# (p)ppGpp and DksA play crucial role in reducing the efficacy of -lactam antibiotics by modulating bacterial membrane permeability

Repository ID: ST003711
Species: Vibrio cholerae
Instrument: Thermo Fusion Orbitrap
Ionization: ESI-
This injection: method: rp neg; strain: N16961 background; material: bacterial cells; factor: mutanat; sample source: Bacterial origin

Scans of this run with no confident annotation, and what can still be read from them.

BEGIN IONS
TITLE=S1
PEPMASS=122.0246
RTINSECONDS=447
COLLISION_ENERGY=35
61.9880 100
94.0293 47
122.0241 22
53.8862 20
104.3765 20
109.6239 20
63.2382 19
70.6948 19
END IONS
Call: Tentative composition C6H4NO2-. Much of the strong signal is not assigned to this ion.

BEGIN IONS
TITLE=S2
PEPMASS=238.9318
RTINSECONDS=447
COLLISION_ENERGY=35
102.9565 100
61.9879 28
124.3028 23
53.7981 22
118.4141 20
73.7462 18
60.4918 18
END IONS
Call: Likely inorganic or metal-containing ion. This scan alone may not settle the call.

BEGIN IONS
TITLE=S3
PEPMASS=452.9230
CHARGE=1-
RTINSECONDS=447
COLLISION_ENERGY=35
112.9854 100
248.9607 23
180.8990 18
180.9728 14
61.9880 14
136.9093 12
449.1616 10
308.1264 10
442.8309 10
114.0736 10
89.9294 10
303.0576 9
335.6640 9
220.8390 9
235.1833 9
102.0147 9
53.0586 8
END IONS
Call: Likely inorganic or metal-containing ion.

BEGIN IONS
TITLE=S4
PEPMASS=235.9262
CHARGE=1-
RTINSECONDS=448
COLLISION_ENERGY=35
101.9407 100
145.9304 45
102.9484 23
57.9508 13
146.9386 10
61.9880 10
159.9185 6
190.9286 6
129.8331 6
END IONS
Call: Likely inorganic or metal-containing ion.

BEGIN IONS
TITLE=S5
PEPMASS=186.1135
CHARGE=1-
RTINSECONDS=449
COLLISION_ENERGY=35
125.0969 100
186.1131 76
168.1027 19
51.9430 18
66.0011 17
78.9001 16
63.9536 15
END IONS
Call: C9H16NO3-; most likely C9H17NO3 as [M-H]-. No structure assigned.
Fragment ions: 125.0969: C8H13O- loss of CH3NO2 | 168.1027: C9H14NO2- loss of H2O | 186.1131: C9H16NO3- (precursor)

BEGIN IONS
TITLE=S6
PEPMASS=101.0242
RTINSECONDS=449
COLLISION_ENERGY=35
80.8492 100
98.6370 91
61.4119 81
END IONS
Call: Tentative composition C4H5O3-. This scan alone may not settle the call. Much of the strong signal is not assigned to this ion. The spectrum may be mixed.

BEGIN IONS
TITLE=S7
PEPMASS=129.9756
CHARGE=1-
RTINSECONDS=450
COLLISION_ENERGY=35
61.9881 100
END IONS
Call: Likely inorganic or metal-containing ion. This scan alone may not settle the call.

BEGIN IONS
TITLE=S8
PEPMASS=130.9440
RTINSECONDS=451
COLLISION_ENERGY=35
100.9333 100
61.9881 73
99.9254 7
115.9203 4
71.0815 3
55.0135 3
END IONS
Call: Likely inorganic or metal-containing ion. The spectrum may be mixed.

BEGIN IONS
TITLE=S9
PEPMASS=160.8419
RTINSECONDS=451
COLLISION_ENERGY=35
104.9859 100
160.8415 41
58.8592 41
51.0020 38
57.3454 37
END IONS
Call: Likely inorganic or metal-containing ion. This scan alone may not settle the call.

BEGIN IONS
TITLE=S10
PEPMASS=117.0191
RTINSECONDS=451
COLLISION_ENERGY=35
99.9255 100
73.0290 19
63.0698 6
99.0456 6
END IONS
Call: Tentative composition C4H5O4-. This scan alone may not settle the call. The spectrum may be mixed.

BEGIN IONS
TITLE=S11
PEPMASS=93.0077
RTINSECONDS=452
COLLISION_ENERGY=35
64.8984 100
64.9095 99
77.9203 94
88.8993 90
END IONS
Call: Likely inorganic or metal-containing ion.

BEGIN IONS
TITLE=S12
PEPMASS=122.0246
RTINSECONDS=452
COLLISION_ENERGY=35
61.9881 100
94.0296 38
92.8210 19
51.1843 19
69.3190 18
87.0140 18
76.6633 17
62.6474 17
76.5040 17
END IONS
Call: Tentative composition C6H4NO2-. This scan alone may not settle the call. Much of the strong signal is not assigned to this ion.

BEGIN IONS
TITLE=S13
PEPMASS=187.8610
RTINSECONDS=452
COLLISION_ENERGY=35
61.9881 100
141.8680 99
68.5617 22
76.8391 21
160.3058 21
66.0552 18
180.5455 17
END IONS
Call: Likely inorganic or metal-containing ion. This scan alone may not settle the call.

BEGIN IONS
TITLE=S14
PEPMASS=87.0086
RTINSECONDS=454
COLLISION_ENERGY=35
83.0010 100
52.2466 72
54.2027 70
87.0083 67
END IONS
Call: Composition C3H3O3-; not identified further. Possibly formed in the source. Much of the strong signal is not assigned to this ion.

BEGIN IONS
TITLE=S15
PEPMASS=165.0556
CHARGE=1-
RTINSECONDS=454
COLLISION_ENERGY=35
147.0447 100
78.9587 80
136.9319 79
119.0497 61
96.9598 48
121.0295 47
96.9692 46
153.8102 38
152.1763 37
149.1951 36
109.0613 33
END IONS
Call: Composition C9H9O3-; not identified further. Much of the strong signal is not assigned to this ion.

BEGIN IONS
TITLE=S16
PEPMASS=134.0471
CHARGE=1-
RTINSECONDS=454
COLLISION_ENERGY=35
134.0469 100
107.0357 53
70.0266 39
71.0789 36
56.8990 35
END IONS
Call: Tentative composition C5H4N5-.
